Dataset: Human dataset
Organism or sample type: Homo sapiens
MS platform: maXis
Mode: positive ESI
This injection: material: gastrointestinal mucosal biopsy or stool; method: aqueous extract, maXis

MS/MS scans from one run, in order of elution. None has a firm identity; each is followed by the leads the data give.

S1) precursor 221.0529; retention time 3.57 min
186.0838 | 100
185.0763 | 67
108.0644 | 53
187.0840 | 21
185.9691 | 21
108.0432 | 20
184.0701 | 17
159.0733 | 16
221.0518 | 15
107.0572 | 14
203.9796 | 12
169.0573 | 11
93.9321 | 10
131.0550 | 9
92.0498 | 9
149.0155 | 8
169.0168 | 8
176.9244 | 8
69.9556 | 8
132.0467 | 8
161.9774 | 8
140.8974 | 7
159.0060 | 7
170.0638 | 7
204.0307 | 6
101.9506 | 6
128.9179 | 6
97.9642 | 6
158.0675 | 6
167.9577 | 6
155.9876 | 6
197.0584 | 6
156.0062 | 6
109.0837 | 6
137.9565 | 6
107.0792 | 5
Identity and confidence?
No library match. No confident formula. Mass differences fit HCl to 185.0763. Small ions: 108.0644 C3H10NO3+, 92.0498 C6H6N+.

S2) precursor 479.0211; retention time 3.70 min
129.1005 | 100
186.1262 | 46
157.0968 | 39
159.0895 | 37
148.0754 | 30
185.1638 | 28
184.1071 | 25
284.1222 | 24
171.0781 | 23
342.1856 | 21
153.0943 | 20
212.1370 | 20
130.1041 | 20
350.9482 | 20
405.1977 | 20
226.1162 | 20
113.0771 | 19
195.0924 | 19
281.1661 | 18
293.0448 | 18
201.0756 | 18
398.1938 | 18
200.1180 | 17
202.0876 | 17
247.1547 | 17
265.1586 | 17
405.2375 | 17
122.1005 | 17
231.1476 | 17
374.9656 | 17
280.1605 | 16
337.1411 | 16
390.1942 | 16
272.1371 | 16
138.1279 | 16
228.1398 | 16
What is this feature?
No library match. No confident formula. Small ions: 138.1279 C9H16N+.

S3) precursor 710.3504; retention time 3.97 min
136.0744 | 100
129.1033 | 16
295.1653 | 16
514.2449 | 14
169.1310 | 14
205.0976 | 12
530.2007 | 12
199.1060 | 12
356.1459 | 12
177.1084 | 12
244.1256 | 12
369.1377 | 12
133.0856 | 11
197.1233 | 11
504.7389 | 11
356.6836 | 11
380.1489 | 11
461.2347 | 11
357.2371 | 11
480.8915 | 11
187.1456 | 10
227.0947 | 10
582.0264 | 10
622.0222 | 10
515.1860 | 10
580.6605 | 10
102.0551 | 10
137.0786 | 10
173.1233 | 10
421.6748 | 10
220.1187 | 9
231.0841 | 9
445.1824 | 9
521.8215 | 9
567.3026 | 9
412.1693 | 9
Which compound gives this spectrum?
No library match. No confident formula. Small ions: 129.1033 C6H13N2O+, 102.0551 C4H8NO2+.

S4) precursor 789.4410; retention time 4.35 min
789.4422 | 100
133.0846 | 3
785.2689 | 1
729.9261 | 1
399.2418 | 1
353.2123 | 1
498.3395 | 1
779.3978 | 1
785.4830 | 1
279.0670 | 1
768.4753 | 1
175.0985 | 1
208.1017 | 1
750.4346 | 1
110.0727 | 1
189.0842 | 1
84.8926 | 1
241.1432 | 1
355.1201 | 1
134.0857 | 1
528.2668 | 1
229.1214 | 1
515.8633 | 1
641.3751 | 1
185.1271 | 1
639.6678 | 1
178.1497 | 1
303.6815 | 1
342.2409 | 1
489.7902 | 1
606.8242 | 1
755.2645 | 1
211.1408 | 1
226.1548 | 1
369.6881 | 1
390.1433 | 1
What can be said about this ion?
The ion is C34H70NaO18+. Another ion of the same compound would help confirm this.

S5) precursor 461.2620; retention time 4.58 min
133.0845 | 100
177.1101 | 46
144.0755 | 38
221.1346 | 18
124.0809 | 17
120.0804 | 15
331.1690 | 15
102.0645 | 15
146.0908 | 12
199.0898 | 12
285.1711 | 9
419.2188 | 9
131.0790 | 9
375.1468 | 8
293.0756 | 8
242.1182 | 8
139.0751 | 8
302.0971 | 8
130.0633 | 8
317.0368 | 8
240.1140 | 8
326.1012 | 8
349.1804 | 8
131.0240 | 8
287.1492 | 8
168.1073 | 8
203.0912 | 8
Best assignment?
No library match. No confident formula. Small ions: 146.0908 C5H12N3O2+, 120.0804 C8H10N+, 102.0645 C3H8N3O+. Often a marker: 120.0804 (phenylalanine immonium); isomers are possible.

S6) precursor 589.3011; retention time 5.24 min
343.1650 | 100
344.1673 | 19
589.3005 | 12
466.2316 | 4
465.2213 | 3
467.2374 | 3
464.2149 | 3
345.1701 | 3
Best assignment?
Tentatively C=CC1=C(C)C(CC2=NC(=Cc3[nH]c(CC4NC(=O)C(C)=C4CC)c(C)c3CCC(=O)O)C(CCC(=O)O)=C2C)NC1=O (C33H40N4O6, [M+H]+). Estimated probability 0.59.
Structure candidates for C33H40N4O6 [M+H]+, most likely first: C=CC1=C(C)C(CC2=NC(=Cc3[nH]c(CC4NC(=O)C(C)=C4CC)c(C)c3CCC(=O)O)C(CCC(=O)O)=C2C)NC1=O: 0.59; other: 0.41

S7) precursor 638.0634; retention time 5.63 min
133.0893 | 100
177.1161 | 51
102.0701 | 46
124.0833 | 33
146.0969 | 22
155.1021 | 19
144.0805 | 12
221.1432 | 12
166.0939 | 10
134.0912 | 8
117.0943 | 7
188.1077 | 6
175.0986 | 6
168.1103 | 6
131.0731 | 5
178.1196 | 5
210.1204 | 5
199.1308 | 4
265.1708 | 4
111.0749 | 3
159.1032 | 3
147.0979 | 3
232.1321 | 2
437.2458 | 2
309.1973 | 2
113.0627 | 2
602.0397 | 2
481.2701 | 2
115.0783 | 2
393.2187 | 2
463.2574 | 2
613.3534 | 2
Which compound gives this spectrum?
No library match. No confident formula. Small ions: 146.0969 C10H12N+, 144.0805 C10H10N+.

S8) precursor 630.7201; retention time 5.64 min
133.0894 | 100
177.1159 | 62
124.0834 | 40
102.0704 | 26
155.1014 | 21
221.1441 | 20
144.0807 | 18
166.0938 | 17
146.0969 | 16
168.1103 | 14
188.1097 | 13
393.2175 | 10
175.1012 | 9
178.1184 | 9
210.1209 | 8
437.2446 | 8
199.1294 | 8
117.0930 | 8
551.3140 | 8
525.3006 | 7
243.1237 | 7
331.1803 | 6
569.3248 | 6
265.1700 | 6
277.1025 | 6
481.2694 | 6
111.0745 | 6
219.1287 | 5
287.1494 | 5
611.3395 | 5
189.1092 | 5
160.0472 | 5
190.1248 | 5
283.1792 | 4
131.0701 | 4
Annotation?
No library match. No confident formula. Small ions: 146.0969 C10H12N+, 144.0807 C10H10N+.

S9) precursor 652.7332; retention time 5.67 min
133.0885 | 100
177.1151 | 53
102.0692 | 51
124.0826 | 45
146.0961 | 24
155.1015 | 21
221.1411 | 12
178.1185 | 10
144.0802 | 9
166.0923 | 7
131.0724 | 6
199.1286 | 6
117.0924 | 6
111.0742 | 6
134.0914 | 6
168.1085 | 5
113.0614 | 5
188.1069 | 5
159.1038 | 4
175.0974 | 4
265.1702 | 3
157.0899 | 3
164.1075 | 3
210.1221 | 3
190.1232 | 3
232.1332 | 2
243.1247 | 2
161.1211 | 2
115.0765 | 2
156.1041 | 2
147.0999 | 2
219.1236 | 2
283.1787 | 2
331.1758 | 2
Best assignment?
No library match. No confident formula. Small ions: 146.0961 C10H12N+, 144.0802 C10H10N+.

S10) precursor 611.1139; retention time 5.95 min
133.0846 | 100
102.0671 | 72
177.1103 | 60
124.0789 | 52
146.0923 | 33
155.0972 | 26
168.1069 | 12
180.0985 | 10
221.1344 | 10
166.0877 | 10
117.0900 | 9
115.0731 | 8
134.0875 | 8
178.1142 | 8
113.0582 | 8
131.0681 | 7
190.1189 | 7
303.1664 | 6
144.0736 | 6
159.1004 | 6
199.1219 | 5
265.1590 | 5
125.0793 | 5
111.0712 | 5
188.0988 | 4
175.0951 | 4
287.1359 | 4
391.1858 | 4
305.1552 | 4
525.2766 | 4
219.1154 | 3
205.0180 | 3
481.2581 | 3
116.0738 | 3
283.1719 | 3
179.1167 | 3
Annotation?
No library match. Candidate ion formulas, none certain: C29H22F3N4O6S+ (100% of fragment height).

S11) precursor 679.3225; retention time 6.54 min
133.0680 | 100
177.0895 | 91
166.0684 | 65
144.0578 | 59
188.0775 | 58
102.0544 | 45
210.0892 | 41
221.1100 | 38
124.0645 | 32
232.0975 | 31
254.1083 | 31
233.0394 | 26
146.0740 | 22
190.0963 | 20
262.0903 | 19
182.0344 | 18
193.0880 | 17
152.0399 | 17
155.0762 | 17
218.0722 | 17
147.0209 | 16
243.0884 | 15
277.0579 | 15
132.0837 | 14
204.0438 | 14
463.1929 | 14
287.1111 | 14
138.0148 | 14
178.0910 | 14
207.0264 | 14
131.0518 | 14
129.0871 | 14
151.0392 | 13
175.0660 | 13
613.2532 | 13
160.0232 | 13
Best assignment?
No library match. No confident formula. Small ions: 102.0544 C4H8NO2+.

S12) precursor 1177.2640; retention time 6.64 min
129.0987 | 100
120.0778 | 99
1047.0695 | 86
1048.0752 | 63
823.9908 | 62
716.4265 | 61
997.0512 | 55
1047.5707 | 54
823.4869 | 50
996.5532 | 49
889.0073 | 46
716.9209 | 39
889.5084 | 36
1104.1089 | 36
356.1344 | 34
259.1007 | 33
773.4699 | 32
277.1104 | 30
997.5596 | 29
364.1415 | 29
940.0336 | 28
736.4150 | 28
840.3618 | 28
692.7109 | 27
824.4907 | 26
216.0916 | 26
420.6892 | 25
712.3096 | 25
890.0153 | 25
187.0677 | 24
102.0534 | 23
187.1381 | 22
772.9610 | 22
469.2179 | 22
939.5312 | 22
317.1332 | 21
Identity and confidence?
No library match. No confident formula. Small ions: 102.0534 C4H8NO2+.

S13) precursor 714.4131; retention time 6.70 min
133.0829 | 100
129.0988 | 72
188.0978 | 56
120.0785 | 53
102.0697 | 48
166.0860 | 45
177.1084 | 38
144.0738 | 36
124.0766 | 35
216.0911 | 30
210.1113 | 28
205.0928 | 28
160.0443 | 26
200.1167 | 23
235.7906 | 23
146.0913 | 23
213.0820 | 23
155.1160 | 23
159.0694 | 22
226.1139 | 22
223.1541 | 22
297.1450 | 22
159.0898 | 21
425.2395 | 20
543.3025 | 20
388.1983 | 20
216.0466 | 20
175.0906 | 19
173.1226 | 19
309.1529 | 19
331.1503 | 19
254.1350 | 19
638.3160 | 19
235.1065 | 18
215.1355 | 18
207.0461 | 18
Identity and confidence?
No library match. No confident formula. Small ions: 124.0766 C7H10NO+.

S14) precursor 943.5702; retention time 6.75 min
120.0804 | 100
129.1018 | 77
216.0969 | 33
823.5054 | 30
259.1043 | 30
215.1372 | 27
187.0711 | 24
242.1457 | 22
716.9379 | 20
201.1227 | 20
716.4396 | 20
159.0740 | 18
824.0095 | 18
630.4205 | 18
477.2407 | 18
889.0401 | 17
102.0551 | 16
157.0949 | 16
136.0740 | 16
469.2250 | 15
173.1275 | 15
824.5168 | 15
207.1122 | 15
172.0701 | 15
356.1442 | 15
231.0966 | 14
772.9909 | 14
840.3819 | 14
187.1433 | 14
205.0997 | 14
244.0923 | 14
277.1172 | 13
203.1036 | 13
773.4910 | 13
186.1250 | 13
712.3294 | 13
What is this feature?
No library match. No confident formula. Small ions: 120.0804 C8H10N+, 102.0551 C4H8NO2+. Often a marker: 120.0804 (phenylalanine immonium); isomers are possible.

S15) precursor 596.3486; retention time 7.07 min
180.1010 | 100 = C10H14NO2+
303.1679 | 39
181.1052 | 18
304.1723 | 14
124.0761 | 7 = C7H10NO+
343.1627 | 6
470.2607 | 4
305.1819 | 3
166.0892 | 3
345.1764 | 3
133.0858 | 3
344.1678 | 3
182.1056 | 3
177.1098 | 2
138.0889 | 2
132.0775 | 2
Best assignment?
A weak lead: PE 23:1;O2, C28H54NO10P, [M+H]+. A better scan would help confirm this. Estimated probability 0.70.

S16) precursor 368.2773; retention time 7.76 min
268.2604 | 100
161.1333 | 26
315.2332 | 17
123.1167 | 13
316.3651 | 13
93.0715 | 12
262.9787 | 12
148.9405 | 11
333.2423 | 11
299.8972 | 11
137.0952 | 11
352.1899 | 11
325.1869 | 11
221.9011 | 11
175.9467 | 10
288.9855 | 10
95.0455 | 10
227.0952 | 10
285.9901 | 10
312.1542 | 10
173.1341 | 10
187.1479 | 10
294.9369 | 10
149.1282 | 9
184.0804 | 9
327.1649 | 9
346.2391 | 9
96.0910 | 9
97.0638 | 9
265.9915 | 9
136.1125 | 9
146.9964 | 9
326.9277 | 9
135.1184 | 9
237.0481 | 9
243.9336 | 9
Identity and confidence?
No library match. Candidate ion formulas, none certain: C21H38NO4+ (39% of fragment height). Mass differences fit H2O + NH3 to 333.2423. Small ions: 136.1125 C9H14N+, 123.1167 C9H15+.

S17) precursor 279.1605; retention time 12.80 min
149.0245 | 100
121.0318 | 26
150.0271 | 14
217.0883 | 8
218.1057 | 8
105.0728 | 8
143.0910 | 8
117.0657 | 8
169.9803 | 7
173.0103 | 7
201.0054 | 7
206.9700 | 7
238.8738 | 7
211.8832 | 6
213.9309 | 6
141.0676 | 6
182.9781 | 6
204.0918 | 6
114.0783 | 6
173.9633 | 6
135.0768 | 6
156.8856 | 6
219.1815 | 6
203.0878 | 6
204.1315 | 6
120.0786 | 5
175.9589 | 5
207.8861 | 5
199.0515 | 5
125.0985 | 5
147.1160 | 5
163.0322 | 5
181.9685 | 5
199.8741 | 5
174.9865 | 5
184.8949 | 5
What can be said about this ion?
Ion formula probably C16H23O4+.
